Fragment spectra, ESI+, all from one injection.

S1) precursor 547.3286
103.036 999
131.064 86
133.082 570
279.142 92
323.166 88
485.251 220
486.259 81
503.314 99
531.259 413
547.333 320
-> Composition C24H51O13+; not identified further. This scan alone may not settle the call. Some main peaks are unassigned, so the spectrum may be mixed. It comes off at 5.4 min.

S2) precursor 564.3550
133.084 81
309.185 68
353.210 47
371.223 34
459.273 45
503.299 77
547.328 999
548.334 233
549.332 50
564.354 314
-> Best ion formula, uncertain: C24H54NO13+. This ion alone may not settle the call. It comes off at 5.5 min.
Peak formulas, by exact mass: 309.185 C21H25O2+ | 547.328 C24H51O13+ (NH3 lost) | 564.354 C24H54NO13+ precursor

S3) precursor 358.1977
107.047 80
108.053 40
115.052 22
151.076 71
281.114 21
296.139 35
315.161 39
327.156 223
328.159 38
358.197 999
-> Best ion formula, uncertain: C21H28NO4+. It comes off at 5.6 min.
Peak formulas, by exact mass: 115.052 C9H7+ | 151.076 C9H11O2+ | 281.114 C18H17O3+ (C3H11NO lost) | 315.161 C19H23O4+ (C2H5N lost) | 327.156 C20H23O4+ (CH5N lost) | 358.197 C21H28NO4+ precursor

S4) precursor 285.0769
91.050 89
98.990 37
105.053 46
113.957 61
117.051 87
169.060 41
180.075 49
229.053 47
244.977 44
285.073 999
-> Low-mass fragments fit 105.053 C4H9O3+. Formula: undetermined. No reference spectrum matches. It comes off at 5.7 min.

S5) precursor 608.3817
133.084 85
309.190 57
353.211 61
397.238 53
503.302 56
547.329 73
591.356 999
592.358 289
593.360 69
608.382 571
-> Likely HO-PEG13-OH, OCCOCCOCCOCCOCCOCCOCCOCCOCCOCCOCCOCCOCCO (C26H54O14, [M+NH4]+). It comes off at 5.7 min.
Peak formulas, by exact mass: 309.190 C14H29O7+ (*CCOCCOCCOCCOCCOCCOCCO) | 503.302 C22H47O12+ (*OCCOCCOCCOCCOCCOCCOCCOCCOCCOCCOCCO) | 547.329 C24H51O13+ (*OCCOCCOCCOCCOCCOCCOCCOCCOCCOCCOCCOCCO) | 591.356 C26H55O14+ (NH3 lost) | 608.382 C26H58NO14+ precursor
Structure candidates for C26H54O14 [M+NH4]+, most likely first: HO-PEG13-OH, OCCOCCOCCOCCOCCOCCOCCOCCOCCOCCOCCOCCOCCO 75% | not listed 25%

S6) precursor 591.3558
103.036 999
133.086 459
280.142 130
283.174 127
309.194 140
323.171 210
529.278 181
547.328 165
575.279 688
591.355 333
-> Best ion formula, uncertain: C26H55O14+. Some main peaks are unassigned, so the spectrum may be mixed. It comes off at 5.8 min.

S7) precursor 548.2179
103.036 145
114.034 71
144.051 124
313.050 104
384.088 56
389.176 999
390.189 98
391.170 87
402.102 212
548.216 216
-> Formula: undetermined. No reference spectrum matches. It comes off at 5.9 min.

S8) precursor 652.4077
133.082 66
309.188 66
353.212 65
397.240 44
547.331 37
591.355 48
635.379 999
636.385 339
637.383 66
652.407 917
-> Likely HO-PEG14-OH, OCCOCCOCCOCCOCCOCCOCCOCCOCCOCCOCCOCCOCCOCCO (C28H58O15, [M+NH4]+). Likely class: Organooxygen compounds. It comes off at 6.0 min.
Peak formulas, by exact mass: 309.188 C14H29O7+ (*CCOCCOCCOCCOCCOCCOCCO) | 353.212 C23H29O3+ | 591.355 C26H55O14+ (*OCCOCCOCCOCCOCCOCCOCCOCCOCCOCCOCCOCCOCCO) | 635.379 C28H59O15+ (NH3 lost) | 652.407 C28H62NO15+ precursor
Structure candidates for C28H58O15 [M+NH4]+, most likely first: HO-PEG14-OH, OCCOCCOCCOCCOCCOCCOCCOCCOCCOCCOCCOCCOCCOCCO 77% | not listed 23%

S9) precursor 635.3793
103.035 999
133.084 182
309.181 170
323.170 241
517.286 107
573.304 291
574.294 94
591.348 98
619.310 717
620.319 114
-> Best ion formula, uncertain: C28H59O15+. This ion alone may not settle the call. Some main peaks are unassigned, so the spectrum may be mixed. It comes off at 6.0 min.

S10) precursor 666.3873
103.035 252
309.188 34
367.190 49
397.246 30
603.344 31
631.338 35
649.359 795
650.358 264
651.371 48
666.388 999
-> Best ion formula, uncertain: C28H60NO16+. It comes off at 6.0 min.
Peak formulas, by exact mass: 309.188 C14H29O7+ | 649.359 C28H57O16+ (NH3 lost) | 650.358 C27H56NO16+ (CH4 lost) | 666.388 C28H60NO16+ precursor

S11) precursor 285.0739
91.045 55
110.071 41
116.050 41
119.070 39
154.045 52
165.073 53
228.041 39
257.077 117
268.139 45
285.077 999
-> Mass differences fit CO to 257.077. Low-mass fragments fit 119.070 C5H11O3+. Formula: undetermined. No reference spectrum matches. It comes off at 6.1 min.

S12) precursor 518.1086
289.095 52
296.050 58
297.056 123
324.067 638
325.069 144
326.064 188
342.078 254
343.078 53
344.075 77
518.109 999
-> [M+H]+ of C24H21ClFN3O7; a weak lead is 1-hydroxymidazolam beta-glucuronide, O=C(O)C1OC(OCc2ncc3n2-c2ccc(Cl)cc2C(c2ccccc2F)=NC3)C(O)C(O)C1O or something close to it. It comes off at 6.4 min.
Peak formulas, by exact mass: 344.075 C17H14NO7+ | 518.109 C24H22ClFN3O7+ precursor
Structure candidates for C24H21ClFN3O7 [M+H]+, most likely first: 1-hydroxymidazolam beta-glucuronide, O=C(O)C1OC(OCc2ncc3n2-c2ccc(Cl)cc2C(c2ccccc2F)=NC3)C(O)C(O)C1O 66% | 4-hydroxymidazolam beta-glucuronide, Cc1ncc2n1-c1ccc(Cl)cc1C(c1ccccc1F)=NC2OC1OC(C(=O)O)C(O)C(O)C1O 5% | not listed 29%

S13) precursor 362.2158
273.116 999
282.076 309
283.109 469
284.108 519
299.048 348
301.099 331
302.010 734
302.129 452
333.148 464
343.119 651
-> Formula: undetermined. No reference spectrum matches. It comes off at 6.5 min.

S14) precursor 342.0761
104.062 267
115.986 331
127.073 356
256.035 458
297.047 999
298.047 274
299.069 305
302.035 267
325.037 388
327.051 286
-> Mass differences fit HNCO to 299.069. Formula: undetermined. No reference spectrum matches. It comes off at 6.5 min.

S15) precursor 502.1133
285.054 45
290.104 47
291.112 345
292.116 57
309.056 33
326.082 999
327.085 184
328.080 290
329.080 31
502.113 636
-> Tentatively Cc1n2c(c[n+]1C1OC(C(=O)[O-])C(O)C(O)C1O)CN=C(c1ccccc1F)c1cc(Cl)ccc1-2 (C24H21ClFN3O6, [M+H]+). Likely class: Benzodiazepines. It comes off at 6.5 min.
Peak formulas, by exact mass: 328.080 C17H14NO6+ | 502.113 C24H22ClFN3O6+ precursor
Structure candidates for C24H21ClFN3O6 [M+H]+, most likely first: Cc1n2c(c[n+]1C1OC(C(=O)[O-])C(O)C(O)C1O)CN=C(c1ccccc1F)c1cc(Cl)ccc1-2 68% | not listed 32%

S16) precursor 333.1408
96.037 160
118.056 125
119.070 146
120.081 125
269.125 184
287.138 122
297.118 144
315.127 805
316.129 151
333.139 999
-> Mass differences fit 2 H2O to 297.118, CH2O2 to 287.138, CH2O2 + H2O to 269.125. Formula: undetermined. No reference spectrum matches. It comes off at 6.6 min.

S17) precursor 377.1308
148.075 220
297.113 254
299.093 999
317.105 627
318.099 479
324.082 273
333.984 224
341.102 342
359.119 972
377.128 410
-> Mass differences fit H2O to 359.119. Ranked ion formulas (unconfirmed): C19H19F2N2O4+ 0.29. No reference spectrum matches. It comes off at 7.1 min.

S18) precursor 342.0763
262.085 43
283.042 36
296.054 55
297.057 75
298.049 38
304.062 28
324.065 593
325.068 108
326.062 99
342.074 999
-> Mass differences fit H2O to 324.065, CH3NO to 297.057. Formula: undetermined. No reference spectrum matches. It comes off at 7.1 min.

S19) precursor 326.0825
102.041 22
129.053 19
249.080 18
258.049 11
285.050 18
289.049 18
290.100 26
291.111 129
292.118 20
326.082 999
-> Composition C18H14ClFN3+; not identified further. This scan alone may not settle the call. It comes off at 7.2 min.

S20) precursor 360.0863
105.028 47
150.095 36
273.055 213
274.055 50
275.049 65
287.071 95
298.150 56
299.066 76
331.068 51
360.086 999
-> Ranked ion formulas (unconfirmed): C13H18N3O7S+ 0.19. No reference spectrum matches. It comes off at 7.2 min.

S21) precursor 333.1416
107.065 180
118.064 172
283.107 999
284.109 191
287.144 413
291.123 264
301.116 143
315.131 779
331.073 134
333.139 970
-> Mass differences fit H2O to 315.131, CH4O to 301.116. Formula: undetermined. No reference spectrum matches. It comes off at 7.2 min.

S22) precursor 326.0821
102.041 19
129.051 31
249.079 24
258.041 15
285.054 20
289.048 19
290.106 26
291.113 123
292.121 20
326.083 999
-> Tentatively Midazolam, Cc1ncc2n1-c1ccc(Cl)cc1C(c1ccccc1F)=NC2 (C18H13ClFN3, [M+H]+). Likely class: Benzodiazepines. It comes off at 7.2 min.
Peak formulas, by exact mass: 249.079 C16H10FN2+ (C2H4ClN lost) | 290.106 C18H13FN3+ (HCl lost) | 326.083 C18H14ClFN3+ precursor
Structure candidates for C18H13ClFN3 [M+H]+, most likely first: Midazolam, Cc1ncc2n1-c1ccc(Cl)cc1C(c1ccccc1F)=NC2 62% | Cc1cc2n(n1)-c1ccc(Cl)cc1C(c1ccccc1F)=NC2 (in silico) 4% | not listed 34%

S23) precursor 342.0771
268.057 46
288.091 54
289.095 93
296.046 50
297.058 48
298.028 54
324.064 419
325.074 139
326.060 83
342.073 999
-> Mass differences fit CH3NO to 297.058. Formula: undetermined. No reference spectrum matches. It comes off at 7.3 min.

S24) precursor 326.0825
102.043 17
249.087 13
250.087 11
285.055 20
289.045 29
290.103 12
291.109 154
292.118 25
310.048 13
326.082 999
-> Best ion formula, uncertain: C18H14ClFN3+. This scan alone may not settle the call. It comes off at 7.5 min.

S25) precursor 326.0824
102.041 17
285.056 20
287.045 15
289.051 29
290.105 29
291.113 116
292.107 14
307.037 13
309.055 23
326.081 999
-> Tentatively Midazolam, Cc1ncc2n1-c1ccc(Cl)cc1C(c1ccccc1F)=NC2 (C18H13ClFN3, [M+H]+). This scan alone may not settle the call. It comes off at 7.5 min.
Peak formulas, by exact mass: 285.056 C16H11ClFN2+ (C2H3N lost) | 309.055 C18H11ClFN2+ (NH3 lost) | 326.081 C18H14ClFN3+ precursor
Structure candidates for C18H13ClFN3 [M+H]+, most likely first: Midazolam, Cc1ncc2n1-c1ccc(Cl)cc1C(c1ccccc1F)=NC2 56% | not listed 44%

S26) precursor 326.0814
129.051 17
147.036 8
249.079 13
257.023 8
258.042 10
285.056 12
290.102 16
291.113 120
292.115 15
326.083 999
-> Tentatively Midazolam, Cc1ncc2n1-c1ccc(Cl)cc1C(c1ccccc1F)=NC2 (C18H13ClFN3, [M+H]+). This scan alone may not settle the call. It comes off at 7.5 min.
Peak formulas, by exact mass: 285.056 C16H11ClFN2+ (C2H3N lost) | 326.083 C18H14ClFN3+ precursor
Structure candidates for C18H13ClFN3 [M+H]+, most likely first: Midazolam, Cc1ncc2n1-c1ccc(Cl)cc1C(c1ccccc1F)=NC2 57% | not listed 43%

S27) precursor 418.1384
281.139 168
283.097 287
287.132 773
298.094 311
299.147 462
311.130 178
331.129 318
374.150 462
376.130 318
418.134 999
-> Best structure, with high confidence: Temafloxacin, CC1CN(c2cc3c(cc2F)c(=O)c(C(=O)O)cn3-c2ccc(F)cc2F)CCN1 (C21H18F3N3O3, [M+H]+). This scan alone may not settle the call. It comes off at 7.5 min.
Peak formulas, by exact mass: 298.094 C19H12N3O+ | 331.129 C20H18F3O+ (CHN3O2 lost) | 374.150 C20H19F3N3O+ (CO2 lost) | 418.134 C21H19F3N3O3+ precursor
Structure candidates for C21H18F3N3O3 [M+H]+, most likely first: Temafloxacin, CC1CN(c2cc3c(cc2F)c(=O)c(C(=O)O)cn3-c2ccc(F)cc2F)CCN1 93% | not listed 7%

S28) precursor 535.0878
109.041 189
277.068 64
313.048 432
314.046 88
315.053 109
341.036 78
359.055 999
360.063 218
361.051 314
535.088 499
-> Best ion formula, uncertain: C24H21ClFN2O9+. It comes off at 7.5 min.

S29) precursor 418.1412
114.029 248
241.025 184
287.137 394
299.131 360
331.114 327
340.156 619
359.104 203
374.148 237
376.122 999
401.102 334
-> Ranked ion formulas (unconfirmed): C20H24N3O5S+ 0.41. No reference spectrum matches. It comes off at 7.6 min.

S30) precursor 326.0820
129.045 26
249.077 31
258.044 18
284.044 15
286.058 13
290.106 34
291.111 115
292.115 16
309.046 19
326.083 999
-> Best ion formula, uncertain: C18H14ClFN3+. It comes off at 7.6 min.

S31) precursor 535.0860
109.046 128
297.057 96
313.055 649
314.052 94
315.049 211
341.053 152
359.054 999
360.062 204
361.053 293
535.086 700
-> Best ion formula, uncertain: C24H21ClFN2O9+. It comes off at 7.6 min.
Peak formulas, by exact mass: 109.046 C7H6F+ | 314.052 C12H12NO9+ | 535.086 C24H21ClFN2O9+ precursor

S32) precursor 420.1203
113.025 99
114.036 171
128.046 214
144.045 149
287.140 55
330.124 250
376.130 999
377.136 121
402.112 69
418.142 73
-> Mass differences fit CO2 to 376.130. Ranked ion formulas (unconfirmed): C19H22N3O6S+ 0.40. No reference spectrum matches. It comes off at 7.7 min.

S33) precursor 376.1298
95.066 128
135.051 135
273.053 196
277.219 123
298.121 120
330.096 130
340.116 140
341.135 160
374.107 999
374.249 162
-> Composition C18H22N3O4S+; not identified further. This scan alone may not settle the call. It comes off at 7.7 min.

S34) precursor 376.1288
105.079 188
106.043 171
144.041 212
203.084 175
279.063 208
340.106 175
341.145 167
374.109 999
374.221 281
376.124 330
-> Best ion formula, uncertain: C18H22N3O4S+. This scan alone may not settle the call. Some main peaks are unassigned, so the spectrum may be mixed. It comes off at 7.7 min.

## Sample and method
Source: Homo sapiens
Acquired on: micrOTOF-Q II
Study design: Hospitalized patients with moderate or severe COVID-19 were enrolled in a randomized trial of chloroquine plus placebo versus chloroquine plus colchicine. Blood samples were profiled by LC-MS metabolomics to describe the clinical profile and systemic inflammation.
Method: reverse phase C18, ESI positive, micrOTOF-Q II
Clinical group: COVID-19 (SARS-CoV-2), hospitalized
Material: blood
Extract: acetonitrile-methanol (1:1)
Dataset: Randomized clinical trial for the treatment of moderate to severe cases of the disease caused by the new coronavirus-2019 with chloroquine and placebo versus chloroquine and colchicine
Accession: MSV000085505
